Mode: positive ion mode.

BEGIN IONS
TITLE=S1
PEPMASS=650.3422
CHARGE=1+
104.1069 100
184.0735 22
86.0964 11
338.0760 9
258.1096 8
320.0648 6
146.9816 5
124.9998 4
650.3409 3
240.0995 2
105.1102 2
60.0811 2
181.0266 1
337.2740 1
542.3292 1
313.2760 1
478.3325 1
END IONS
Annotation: Candidate ion formulas, none certain: C32H54NNaO9P+ (score 0.15, explains 96%). Low-mass fragments fit 104.1069 C5H14NO+, 86.0964 C5H12N+. Possible markers: 104.1069 (choline). Elutes at 357 s.

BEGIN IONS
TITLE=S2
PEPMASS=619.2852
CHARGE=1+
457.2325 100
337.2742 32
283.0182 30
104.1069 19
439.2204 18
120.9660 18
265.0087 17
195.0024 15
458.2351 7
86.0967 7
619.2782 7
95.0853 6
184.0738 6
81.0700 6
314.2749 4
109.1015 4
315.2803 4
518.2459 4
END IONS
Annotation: C27H49NaO12P+; most likely C27H49O12P as [M+Na]+. No structure assigned. This scan alone may not settle the call. (p = 0.73). Elutes at 360 s.
Peak formulas, by exact mass: 81.0700 C6H9+; 95.0853 C7H11+; 109.1015 C8H13+; 195.0024 C3H9NaO6P+; 265.0087 C6H11NaO8P+; 283.0182 C6H13NaO9P+; 337.2742 C21H37O3+; 439.2204 C21H37NaO6P+ loss of C6H12O6; 457.2325 C21H39NaO7P+ loss of C6H10O5; 619.2782 precursor

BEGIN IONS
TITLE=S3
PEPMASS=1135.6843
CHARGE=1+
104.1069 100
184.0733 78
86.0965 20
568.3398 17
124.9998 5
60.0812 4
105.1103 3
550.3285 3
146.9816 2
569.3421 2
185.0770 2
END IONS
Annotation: Low-mass fragments fit 104.1069 C5H14NO+, 86.0965 C5H12N+. Possible markers: 104.1069 (choline). Elutes at 365 s.
